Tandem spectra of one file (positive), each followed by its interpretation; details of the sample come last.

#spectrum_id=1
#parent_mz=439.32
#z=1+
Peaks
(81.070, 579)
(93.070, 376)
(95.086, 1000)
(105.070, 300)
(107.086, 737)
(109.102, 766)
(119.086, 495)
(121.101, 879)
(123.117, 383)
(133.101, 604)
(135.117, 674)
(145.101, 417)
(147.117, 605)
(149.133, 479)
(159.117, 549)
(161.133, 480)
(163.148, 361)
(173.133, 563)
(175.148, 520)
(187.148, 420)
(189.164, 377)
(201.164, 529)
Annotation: Small ions: 119.086 C9H11+, 109.102 C8H13+, 107.086 C8H11+, 105.070 C8H9+, 95.086 C7H11+, 93.070 C7H9+, 81.070 C6H9+. tR 5.7 min.

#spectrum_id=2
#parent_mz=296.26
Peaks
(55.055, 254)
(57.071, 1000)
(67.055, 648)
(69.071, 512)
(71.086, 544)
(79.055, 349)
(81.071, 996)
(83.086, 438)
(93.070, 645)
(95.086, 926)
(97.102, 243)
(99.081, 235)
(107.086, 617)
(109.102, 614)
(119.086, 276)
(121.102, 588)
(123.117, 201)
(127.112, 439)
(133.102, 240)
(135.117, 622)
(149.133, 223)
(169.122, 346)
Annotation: Small ions: 169.122 C10H17O2+, 127.112 C8H15O+, 109.102 C8H13+, 107.086 C8H11+, 99.081 C6H11O+, 97.102 C7H13+, 95.086 C7H11+, 93.070 C7H9+, 83.086 C6H11+, 81.071 C6H9+, 79.055 C6H7+, 71.086 C5H11+, 69.071 C5H9+, 67.055 C5H7+, 57.071 C4H9+, 55.055 C4H7+. tR 5.9 min.

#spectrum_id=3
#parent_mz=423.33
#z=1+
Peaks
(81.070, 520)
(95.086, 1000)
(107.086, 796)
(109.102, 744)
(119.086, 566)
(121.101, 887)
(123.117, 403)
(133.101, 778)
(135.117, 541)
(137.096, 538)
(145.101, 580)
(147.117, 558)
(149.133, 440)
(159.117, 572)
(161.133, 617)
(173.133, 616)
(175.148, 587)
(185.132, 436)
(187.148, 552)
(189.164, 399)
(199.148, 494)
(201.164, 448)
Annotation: Small ions: 137.096 C9H13O+, 119.086 C9H11+, 109.102 C8H13+, 107.086 C8H11+, 95.086 C7H11+, 81.070 C6H9+. tR 5.8 min.

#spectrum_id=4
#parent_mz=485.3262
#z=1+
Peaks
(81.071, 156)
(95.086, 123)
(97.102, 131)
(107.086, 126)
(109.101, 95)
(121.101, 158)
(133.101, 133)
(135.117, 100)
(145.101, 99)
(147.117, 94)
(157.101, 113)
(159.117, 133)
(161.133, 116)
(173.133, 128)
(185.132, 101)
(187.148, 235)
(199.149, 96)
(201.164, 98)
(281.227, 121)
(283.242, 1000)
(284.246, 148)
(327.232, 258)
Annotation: Small ions: 157.101 C12H13+, 109.101 C8H13+, 107.086 C8H11+, 97.102 C7H13+, 95.086 C7H11+, 81.071 C6H9+. tR 5.7 min.

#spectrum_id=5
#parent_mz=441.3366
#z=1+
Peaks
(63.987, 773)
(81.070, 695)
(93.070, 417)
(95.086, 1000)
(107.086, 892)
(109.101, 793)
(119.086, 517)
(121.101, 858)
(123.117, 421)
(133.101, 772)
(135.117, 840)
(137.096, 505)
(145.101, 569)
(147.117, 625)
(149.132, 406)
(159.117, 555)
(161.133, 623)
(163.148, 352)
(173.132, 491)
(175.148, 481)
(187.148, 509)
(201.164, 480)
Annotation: Small ions: 137.096 C9H13O+, 119.086 C9H11+, 109.101 C8H13+, 107.086 C8H11+, 95.086 C7H11+, 93.070 C7H9+, 81.070 C6H9+. tR 5.7 min.

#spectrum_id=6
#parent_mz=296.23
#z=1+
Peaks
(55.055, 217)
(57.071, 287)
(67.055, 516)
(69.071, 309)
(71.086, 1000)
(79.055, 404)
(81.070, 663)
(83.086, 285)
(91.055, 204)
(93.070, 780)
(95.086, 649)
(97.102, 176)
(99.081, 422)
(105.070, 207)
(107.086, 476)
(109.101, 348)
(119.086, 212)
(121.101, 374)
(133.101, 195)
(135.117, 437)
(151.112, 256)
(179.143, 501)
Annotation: Ion formula C18H31O3+; adduct and structure open. What was isolated is the M+1 isotope of that ion. Confidence 0.98. tR 5.8 min.

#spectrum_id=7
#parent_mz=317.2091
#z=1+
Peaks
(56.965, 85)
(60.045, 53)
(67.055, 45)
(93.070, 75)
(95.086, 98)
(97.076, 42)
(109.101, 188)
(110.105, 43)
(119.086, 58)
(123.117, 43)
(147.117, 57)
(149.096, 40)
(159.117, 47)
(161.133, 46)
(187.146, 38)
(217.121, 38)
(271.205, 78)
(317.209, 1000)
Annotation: Small ions: 149.096 C10H13O+, 119.086 C9H11+, 109.101 C8H13+, 97.076 C5H9N2+, 95.086 C7H11+, 93.070 C7H9+, 67.055 C5H7+, 60.045 C2H6NO+. tR 5.8 min.

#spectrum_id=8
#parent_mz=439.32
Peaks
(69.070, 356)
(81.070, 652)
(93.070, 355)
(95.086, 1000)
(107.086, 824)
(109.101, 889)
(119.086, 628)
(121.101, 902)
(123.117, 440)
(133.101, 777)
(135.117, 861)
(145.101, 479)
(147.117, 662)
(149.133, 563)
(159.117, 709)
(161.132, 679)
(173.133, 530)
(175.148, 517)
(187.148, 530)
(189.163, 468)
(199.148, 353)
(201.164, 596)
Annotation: Small ions: 119.086 C9H11+, 109.101 C8H13+, 107.086 C8H11+, 95.086 C7H11+, 93.070 C7H9+, 81.070 C6H9+, 69.070 C5H9+. tR 5.8 min.

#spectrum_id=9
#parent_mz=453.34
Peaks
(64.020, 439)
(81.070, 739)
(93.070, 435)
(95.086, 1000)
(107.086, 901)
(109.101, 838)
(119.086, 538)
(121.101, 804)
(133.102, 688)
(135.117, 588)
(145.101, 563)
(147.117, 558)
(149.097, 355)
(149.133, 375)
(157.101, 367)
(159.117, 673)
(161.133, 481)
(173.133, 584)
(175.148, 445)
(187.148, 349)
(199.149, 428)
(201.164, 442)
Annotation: Small ions: 157.101 C12H13+, 149.097 C10H13O+, 119.086 C9H11+, 109.101 C8H13+, 107.086 C8H11+, 95.086 C7H11+, 93.070 C7H9+, 81.070 C6H9+. tR 5.7 min.

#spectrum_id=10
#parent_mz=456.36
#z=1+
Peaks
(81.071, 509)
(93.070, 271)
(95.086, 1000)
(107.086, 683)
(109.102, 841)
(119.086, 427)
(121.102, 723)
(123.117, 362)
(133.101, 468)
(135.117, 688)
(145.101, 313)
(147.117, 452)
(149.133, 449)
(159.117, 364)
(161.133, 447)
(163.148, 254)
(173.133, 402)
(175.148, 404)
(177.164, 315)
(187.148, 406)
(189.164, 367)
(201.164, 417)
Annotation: Small ions: 119.086 C9H11+, 109.102 C8H13+, 107.086 C8H11+, 95.086 C7H11+, 93.070 C7H9+, 81.071 C6H9+. tR 5.7 min.

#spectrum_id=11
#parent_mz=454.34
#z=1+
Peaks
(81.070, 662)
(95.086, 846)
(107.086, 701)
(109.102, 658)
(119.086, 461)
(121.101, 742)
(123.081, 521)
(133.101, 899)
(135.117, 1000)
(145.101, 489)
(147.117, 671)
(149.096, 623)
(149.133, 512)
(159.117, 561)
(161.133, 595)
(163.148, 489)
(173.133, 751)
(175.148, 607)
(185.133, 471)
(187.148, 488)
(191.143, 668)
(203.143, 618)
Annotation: Ion C30H45O3+, likely [M+H-H2O]+ of C30H46O4; structure open. What was isolated is the M+1 isotope of that ion. Confidence 0.71. tR 5.9 min.

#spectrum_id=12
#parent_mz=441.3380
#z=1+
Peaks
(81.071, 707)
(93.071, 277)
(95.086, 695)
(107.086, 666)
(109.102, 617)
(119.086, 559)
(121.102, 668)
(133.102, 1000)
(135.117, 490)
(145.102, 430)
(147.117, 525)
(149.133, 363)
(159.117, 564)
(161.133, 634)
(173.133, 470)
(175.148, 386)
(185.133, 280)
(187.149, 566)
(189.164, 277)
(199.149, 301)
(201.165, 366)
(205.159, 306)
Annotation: Small ions: 119.086 C9H11+, 109.102 C8H13+, 107.086 C8H11+, 95.086 C7H11+, 93.071 C7H9+, 81.071 C6H9+. tR 5.9 min.

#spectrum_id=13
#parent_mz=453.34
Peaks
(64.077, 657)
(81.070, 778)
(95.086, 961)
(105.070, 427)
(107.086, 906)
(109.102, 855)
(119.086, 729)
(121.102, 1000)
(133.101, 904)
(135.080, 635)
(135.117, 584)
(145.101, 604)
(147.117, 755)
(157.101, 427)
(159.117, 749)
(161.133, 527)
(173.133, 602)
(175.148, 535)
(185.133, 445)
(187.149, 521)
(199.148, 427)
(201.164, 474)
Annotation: Small ions: 157.101 C12H13+, 135.080 C9H11O+, 119.086 C9H11+, 109.102 C8H13+, 107.086 C8H11+, 105.070 C8H9+, 95.086 C7H11+, 81.070 C6H9+. tR 5.8 min.

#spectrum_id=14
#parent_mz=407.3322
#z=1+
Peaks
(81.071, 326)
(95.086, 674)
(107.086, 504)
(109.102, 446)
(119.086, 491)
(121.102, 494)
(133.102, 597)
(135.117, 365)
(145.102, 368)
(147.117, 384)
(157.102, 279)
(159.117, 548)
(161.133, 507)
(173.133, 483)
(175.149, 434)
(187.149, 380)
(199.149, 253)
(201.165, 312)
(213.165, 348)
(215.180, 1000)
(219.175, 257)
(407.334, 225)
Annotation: Small ions: 157.102 C12H13+, 119.086 C9H11+, 109.102 C8H13+, 107.086 C8H11+, 95.086 C7H11+, 81.071 C6H9+. tR 5.9 min.

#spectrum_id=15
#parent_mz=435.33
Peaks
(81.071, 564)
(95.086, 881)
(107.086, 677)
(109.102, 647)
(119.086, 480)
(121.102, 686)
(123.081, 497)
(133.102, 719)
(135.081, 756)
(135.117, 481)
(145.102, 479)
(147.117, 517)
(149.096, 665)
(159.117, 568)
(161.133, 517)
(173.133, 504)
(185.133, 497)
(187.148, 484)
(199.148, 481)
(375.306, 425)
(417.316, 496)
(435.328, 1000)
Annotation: Small ions: 149.096 C10H13O+, 135.081 C9H11O+, 123.081 C8H11O+, 119.086 C9H11+, 109.102 C8H13+, 107.086 C8H11+, 95.086 C7H11+, 81.071 C6H9+. tR 5.9 min.

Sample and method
Organism or sample type: Euphorbiaceae
Mass spectrometer: Q-Exactive Plus
Preparation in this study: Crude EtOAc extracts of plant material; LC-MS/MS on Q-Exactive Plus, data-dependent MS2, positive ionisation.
Setting: New Caledonia
Material: plant crude extract
Extract: ethyl acetate
Method: Q-Exactive Plus, ddMS2, positive mode
Dataset: New Caledonian Euphorbiaceae part2
Accession: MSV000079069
